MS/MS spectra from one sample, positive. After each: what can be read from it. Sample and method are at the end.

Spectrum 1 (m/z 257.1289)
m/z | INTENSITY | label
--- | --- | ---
95.086 | 12 | C7H11+
107.086 | 11 | C8H11+
109.065 | 14 | C7H9O+
111.044 | 51 | C6H7O2+
111.081 | 26 | C7H11O+
112.048 | 30 | 
112.084 | 14 | 
113.060 | 11 | C6H9O2+
121.101 | 11 | C9H13+
123.080 | 13 | C8H11O+
137.096 | 10 | C9H13O+
179.106 | 12 | C11H15O2+
194.126 | 16 | 
212.107 | 12 | C14H14NO+
213.139 | 54 | C14H17N2+
222.121 | 12 | 
228.089 | 15 | C13H12N2O2+•
229.099 | 14 | 
229.134 | 34 | C14H17N2O+
240.131 | 28 | 
242.105 | 19 | C14H14N2O2+•
257.129 | 100 | C15H17N2O2+ precursor
Interpretation: Best ion formula, uncertain: C15H17N2O2+. (p = 0.77). Retention 4.7 min.

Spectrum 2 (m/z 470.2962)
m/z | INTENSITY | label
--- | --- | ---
73.028 | 12 | C3H5O2+
74.096 | 28 | 
81.070 | 19 | C6H9+
83.086 | 7 | C6H11+
87.044 | 19 | C4H7O2+
89.060 | 100 | C4H9O2+
99.044 | 67 | C5H7O2+
99.081 | 30 | C6H11O+
117.055 | 7 | C5H9O3+
123.080 | 7 | C8H11O+
125.096 | 6 | C8H13O+
130.159 | 57 | 
133.086 | 78 | C6H13O3+
143.107 | 11 | C8H15O2+
177.112 | 12 | C8H17O4+
215.128 | 71 | C11H19O4+
231.160 | 10 | C12H23O4+
259.155 | 25 | 
303.180 | 39 | 
347.207 | 12 | 
435.258 | 9 | C21H39O9+
453.269 | 27 | C21H41O10+
Interpretation: Best ion formula, uncertain: C21H44NO10+. (p = 0.82). Retention 4.7 min.

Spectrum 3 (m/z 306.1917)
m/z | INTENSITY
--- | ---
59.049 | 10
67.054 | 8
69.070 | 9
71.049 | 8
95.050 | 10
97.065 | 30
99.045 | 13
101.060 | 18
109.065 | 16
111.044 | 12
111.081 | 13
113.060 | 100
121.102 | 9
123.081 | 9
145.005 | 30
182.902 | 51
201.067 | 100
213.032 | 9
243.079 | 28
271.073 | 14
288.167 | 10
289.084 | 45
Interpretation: Ion C14H28NO6+, likely [M+NH4]+ of C14H24O6; structure open. Much of the strong signal is not assigned to this ion. Retention 4.8 min.

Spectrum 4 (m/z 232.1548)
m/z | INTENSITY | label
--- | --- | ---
55.054 | 3 | 
57.034 | 4 | 
59.049 | 4 | 
69.070 | 5 | C5H9+
73.065 | 2 | 
79.054 | 5 | C6H7+
95.086 | 16 | C7H11+
97.065 | 100 | C6H9O+
99.044 | 23 | C5H7O2+
101.060 | 15 | C5H9O2+
105.963 | 30 | 
109.101 | 8 | C8H13+
115.075 | 6 | C6H11O2+
123.080 | 9 | C8H11O+
125.060 | 4 | C7H9O2+
137.096 | 11 | C9H13O+
149.953 | 21 | 
157.086 | 4 | C8H13O3+
167.963 | 22 | 
173.096 | 9 | 
190.979 | 3 | 
215.128 | 5 | C11H19O4+
Interpretation: Ion C11H22NO4+, likely [M+NH4]+ of C11H18O4; structure open. (p = 0.82). Retention 4.7 min.

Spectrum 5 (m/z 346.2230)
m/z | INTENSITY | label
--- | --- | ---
74.096 | 100 | 
93.070 | 10 | C7H9+
95.086 | 15 | C7H11+
97.065 | 36 | C6H9O+
99.044 | 32 | C5H7O2+
99.081 | 9 | C6H11O+
101.060 | 19 | C5H9O2+
109.065 | 13 | C7H9O+
109.102 | 11 | C8H13+
111.044 | 10 | C6H7O2+
111.081 | 23 | C7H11O+
113.060 | 19 | C6H9O2+
115.076 | 10 | C6H11O2+
121.101 | 10 | C9H13+
123.081 | 28 | C8H11O+
137.096 | 9 | C9H13O+
153.091 | 10 | C9H13O2+
157.086 | 10 | C8H13O3+
169.087 | 13 | C9H13O3+
293.211 | 9 | 
329.160 | 11 | 
346.223 | 21 | C17H32NO6+ precursor
Interpretation: Best ion formula, uncertain: C17H32NO6+. A better scan would help confirm this. (p = 0.77). Retention 4.8 min.

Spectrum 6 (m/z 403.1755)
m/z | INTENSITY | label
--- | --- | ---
69.033 | 4 | 
74.097 | 7 | 
79.054 | 2 | 
81.034 | 2 | 
83.049 | 2 | 
91.054 | 3 | 
93.070 | 12 | C7H9+
97.065 | 2 | 
99.044 | 2 | 
105.070 | 100 | C8H9+
109.065 | 2 | 
111.044 | 2 | 
115.076 | 1 | 
116.053 | 3 | 
119.049 | 4 | 
121.065 | 50 | C8H9O+
123.081 | 2 | 
129.055 | 3 | 
130.159 | 3 | 
137.059 | 5 | C8H9O2+
147.065 | 2 | 
403.173 | 2 | C22H27O7+ precursor
Interpretation: Ion C22H27O7+, likely [M+H]+ of C22H26O7; structure open. (p = 0.81). Retention 4.7 min.
Possible structures for C22H26O7 [M+H]+ (probability): Cc1ccc(C2OC3COC(c4ccc(CO)cc4)OC3C(C(O)CO)O2)cc1 (in silico): 0.15 | other: 0.85

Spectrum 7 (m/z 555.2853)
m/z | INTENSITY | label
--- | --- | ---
52.901 | 1 | 
70.065 | 100 | C4H8N+
87.055 | 5 | C3H7N2O+
88.040 | 3 | 
89.060 | 2 | 
115.087 | 4 | C5H11N2O+
116.071 | 1 | 
130.159 | 2 | 
133.086 | 1 | 
136.076 | 40 | C8H10NO+
158.154 | 1 | 
162.058 | 2 | 
179.084 | 8 | C6H15N2O2S+
180.069 | 8 | C6H14NO3S+
186.149 | 5 | C10H20NO2+
321.218 | 4 | C18H29N2O3+
331.202 | 4 | 
349.212 | 12 | C19H29N2O4+
377.207 | 6 | 
385.357 | 1 | 
474.262 | 10 | 
538.258 | 15 | C26H40N3O7S+
Interpretation: Best ion formula, uncertain: C26H43N4O7S+. (p = 0.90). Retention 4.7 min.

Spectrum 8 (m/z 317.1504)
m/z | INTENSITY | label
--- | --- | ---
81.070 | 3 | 
95.086 | 5 | C7H11+
97.065 | 4 | 
107.086 | 5 | C8H11+
109.065 | 4 | 
109.101 | 3 | 
111.080 | 3 | 
113.060 | 4 | C6H9O2+
121.101 | 4 | 
123.080 | 4 | 
138.091 | 3 | 
145.101 | 3 | 
148.039 | 3 | 
149.096 | 3 | 
189.127 | 3 | 
212.107 | 4 | C14H14NO+
229.134 | 13 | C14H17N2O+
240.102 | 4 | C15H14NO2+
257.129 | 100 | C15H17N2O2+
285.124 | 52 | C16H17N2O3+
299.201 | 3 | 
317.148 | 16 | C17H21N2O4+ precursor
Interpretation: Ion C17H21N2O4+, likely [M+H]+ of C17H20N2O4; structure open. (p = 0.81). Retention 4.7 min.

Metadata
Species named by the depositors: Cyanobacteria
Acquired on: Q Exactive
Study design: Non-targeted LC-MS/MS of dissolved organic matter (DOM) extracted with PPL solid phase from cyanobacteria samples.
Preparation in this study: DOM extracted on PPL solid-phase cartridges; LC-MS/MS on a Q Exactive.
Material: dissolved organic matter PPL extract
Extract: PPL solid phase extraction
Title: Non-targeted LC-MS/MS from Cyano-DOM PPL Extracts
